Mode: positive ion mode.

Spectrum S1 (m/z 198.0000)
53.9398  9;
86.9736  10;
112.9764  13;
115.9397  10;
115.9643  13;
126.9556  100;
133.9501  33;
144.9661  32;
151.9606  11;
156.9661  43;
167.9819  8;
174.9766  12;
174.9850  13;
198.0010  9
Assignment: Reads as inorganic or metal-containing ion. RT 1438 s.

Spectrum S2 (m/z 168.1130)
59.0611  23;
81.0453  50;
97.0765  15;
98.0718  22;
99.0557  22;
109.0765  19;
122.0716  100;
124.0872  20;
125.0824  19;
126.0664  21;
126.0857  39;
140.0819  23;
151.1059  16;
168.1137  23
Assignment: Ion C8H14N3O+, likely [M+H]+ of C8H13N3O; structure open. RT 1272 s.
Structure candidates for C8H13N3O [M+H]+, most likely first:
0.38 5-(ethoxymethyl)-2-methylpyrimidin-4-amine, CCOCc1cnc(C)nc1N
0.62 not listed
Annotated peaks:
59.0611 C2H7N2+ loss of C6H7NO
81.0453 C4H5N2+ loss of C4H9NO
97.0765 C5H9N2+ loss of C3H5NO
98.0718 C4H8N3+ loss of C4H6O
99.0557 C4H7N2O+ loss of C4H7N
109.0765 C6H9N2+ loss of C2H5NO
122.0716 C6H8N3+ loss of C2H6O
124.0872 C6H10N3+ loss of C2H4O
126.0664 C5H8N3O+ loss of C3H6
140.0819 C6H10N3O+ loss of C2H4
168.1137 C8H14N3O+ (precursor)

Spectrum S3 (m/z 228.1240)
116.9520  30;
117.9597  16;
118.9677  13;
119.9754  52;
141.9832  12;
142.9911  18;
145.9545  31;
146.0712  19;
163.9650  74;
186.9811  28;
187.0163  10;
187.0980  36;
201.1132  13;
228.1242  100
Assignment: Best ion formula, uncertain: C12H14N5+. This ion alone may not settle the call. Some main peaks are unassigned, so the spectrum may be mixed. RT 1294 s.

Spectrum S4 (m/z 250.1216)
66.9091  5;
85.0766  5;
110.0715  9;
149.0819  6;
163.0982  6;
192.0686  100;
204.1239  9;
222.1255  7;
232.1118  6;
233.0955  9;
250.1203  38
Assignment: Fragments with one fitting formula: 85.0766 C4H9N2+. RT 1077 s.

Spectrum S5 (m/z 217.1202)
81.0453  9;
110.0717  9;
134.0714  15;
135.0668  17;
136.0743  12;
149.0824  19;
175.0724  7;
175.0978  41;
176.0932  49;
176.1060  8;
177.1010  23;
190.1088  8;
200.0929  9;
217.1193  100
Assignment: Best ion formula, uncertain: C10H13N6+. RT 1221 s.
Annotated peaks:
81.0453 C4H5N2+ loss of C6H8N4
110.0717 C5H8N3+ loss of C5H5N3
134.0714 C7H8N3+ loss of C3H5N3
135.0668 C6H7N4+ loss of C4H6N2
136.0743 C6H8N4+•
149.0824 C7H9N4+ loss of C3H4N2
175.0724 C7H7N6+ loss of C3H6
175.0978 C9H11N4+ loss of CH2N2
176.0932 C8H10N5+ loss of C2H3N
176.1060 C9H12N4+•
177.1010 C8H11N5+•
190.1088 C9H12N5+ loss of HCN
200.0929 C10H10N5+ loss of NH3
217.1193 C10H13N6+ (precursor)

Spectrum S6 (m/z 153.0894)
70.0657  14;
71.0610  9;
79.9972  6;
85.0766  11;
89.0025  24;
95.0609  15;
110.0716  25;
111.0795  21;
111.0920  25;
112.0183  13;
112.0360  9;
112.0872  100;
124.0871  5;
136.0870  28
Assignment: Losses from the precursor: C2H2O to 111.0795. Fragments with one fitting formula: 136.0870 C7H10N3+, 124.0871 C6H10N3+, 112.0872 C5H10N3+, 111.0920 C6H11N2+, 110.0716 C5H8N3+, 95.0609 C5H7N2+, 85.0766 C4H9N2+. Possible markers: 110.0716 (histidine immonium). RT 1354 s.

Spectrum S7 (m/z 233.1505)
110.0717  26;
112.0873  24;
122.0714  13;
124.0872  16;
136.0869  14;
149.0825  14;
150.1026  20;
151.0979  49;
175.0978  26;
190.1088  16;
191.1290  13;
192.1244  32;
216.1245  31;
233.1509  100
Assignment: Best ion formula, uncertain: C11H17N6+. This ion alone may not settle the call. RT 1317 s.
Annotated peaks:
110.0717 C5H8N3+ loss of C6H9N3
112.0873 C5H10N3+ loss of C6H7N3
122.0714 C6H8N3+ loss of C5H9N3
124.0872 C6H10N3+ loss of C5H7N3
136.0869 C7H10N3+ loss of C4H7N3
149.0825 C7H9N4+ loss of C4H8N2
150.1026 C8H12N3+ loss of C3H5N3
151.0979 C7H11N4+ loss of C4H6N2
175.0978 C9H11N4+ loss of C2H6N2
190.1088 C9H12N5+ loss of C2H5N
191.1290 C10H15N4+ loss of CH2N2
192.1244 C9H14N5+ loss of C2H3N
216.1245 C11H14N5+ loss of NH3
233.1509 C11H17N6+ (precursor)

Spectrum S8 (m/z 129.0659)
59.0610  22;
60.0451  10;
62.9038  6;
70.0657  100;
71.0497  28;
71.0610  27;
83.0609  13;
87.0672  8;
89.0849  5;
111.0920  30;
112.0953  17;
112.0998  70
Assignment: Ion C5H9N2O2+, likely [M+H]+ of C5H8N2O2; structure open. RT 1418 s.
Annotated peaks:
59.0610 C2H7N2+ loss of C3H2O2
60.0451 C2H6NO+ loss of C3H3NO
70.0657 C4H8N+ loss of CHNO2
71.0497 C4H7O+ loss of CH2N2O
71.0610 C3H7N2+ loss of C2H2O2
83.0609 C4H7N2+ loss of CH2O2

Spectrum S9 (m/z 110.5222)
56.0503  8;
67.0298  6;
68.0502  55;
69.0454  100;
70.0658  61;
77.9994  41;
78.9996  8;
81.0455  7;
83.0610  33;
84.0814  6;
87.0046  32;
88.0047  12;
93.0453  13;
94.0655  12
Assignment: No confident match or formula. RT 1314 s.

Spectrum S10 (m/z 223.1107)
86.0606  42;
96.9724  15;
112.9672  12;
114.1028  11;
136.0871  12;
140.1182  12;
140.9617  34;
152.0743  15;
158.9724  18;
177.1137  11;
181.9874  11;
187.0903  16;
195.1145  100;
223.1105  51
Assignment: Losses from the precursor: 2 H2O to 187.0903. Fragments with one fitting formula: 86.0606 C4H8NO+. RT 1063 s.

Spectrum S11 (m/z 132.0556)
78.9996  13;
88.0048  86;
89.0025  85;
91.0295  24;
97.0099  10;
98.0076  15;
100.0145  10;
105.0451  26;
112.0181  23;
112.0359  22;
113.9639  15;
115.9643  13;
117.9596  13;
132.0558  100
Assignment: Ion formula C7H6N3+; adduct and structure open. May be an in-source fragment. RT 1188 s.

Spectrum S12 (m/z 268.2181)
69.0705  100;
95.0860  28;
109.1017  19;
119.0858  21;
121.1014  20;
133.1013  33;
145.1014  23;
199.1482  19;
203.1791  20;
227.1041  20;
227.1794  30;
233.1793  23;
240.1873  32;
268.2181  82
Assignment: Losses from the precursor: C2H4 to 240.1873. RT 1222 s.

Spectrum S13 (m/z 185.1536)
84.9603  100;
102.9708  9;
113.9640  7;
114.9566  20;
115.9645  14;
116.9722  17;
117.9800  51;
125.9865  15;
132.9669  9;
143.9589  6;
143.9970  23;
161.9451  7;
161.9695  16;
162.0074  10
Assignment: Reads as inorganic or metal-containing ion. RT 1500 s.

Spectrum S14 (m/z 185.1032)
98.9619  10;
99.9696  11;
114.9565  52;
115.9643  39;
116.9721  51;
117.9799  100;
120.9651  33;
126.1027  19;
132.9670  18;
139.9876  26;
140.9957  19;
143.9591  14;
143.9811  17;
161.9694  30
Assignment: Best ion formula, uncertain: C7H13N4O2+. This ion alone may not settle the call. Some main peaks are unassigned, so the spectrum may be mixed. RT 1053 s.

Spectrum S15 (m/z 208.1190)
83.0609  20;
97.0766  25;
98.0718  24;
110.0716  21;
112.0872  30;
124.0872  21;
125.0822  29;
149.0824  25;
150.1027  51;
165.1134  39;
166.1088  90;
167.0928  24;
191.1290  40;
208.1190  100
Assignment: Best ion formula, uncertain: C9H14N5O+. RT 1171 s.
Annotated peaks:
83.0609 C4H7N2+ loss of C5H7N3O
97.0766 C5H9N2+ loss of C4H5N3O
98.0718 C4H8N3+ loss of C5H6N2O
110.0716 C5H8N3+ loss of C4H6N2O
112.0872 C5H10N3+ loss of C4H4N2O
124.0872 C6H10N3+ loss of C3H4N2O
125.0822 C5H9N4+ loss of C4H5NO
149.0824 C7H9N4+ loss of C2H5NO
150.1027 C8H12N3+ loss of CH2N2O
165.1134 C8H13N4+ loss of HNCO
166.1088 C7H12N5+ loss of C2H2O
167.0928 C7H11N4O+ loss of C2H3N
208.1190 C9H14N5O+ (precursor)

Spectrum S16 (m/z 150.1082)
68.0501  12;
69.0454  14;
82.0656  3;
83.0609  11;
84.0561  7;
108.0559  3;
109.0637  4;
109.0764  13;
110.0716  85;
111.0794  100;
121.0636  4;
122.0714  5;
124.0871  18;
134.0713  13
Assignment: Unknown. RT 1368 s.

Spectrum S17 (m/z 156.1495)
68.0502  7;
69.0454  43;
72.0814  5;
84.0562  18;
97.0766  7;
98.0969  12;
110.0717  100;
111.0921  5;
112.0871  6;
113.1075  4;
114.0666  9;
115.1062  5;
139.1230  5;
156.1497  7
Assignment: Ion C8H18N3+, likely [M+H]+ of C8H17N3; structure open. RT 1074 s.

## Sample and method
Mass spectrometer: Q Exactive
Run type: blank
Method: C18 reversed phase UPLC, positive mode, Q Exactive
Data set: Massive Cotton pos gutcontent faeces
MassIVE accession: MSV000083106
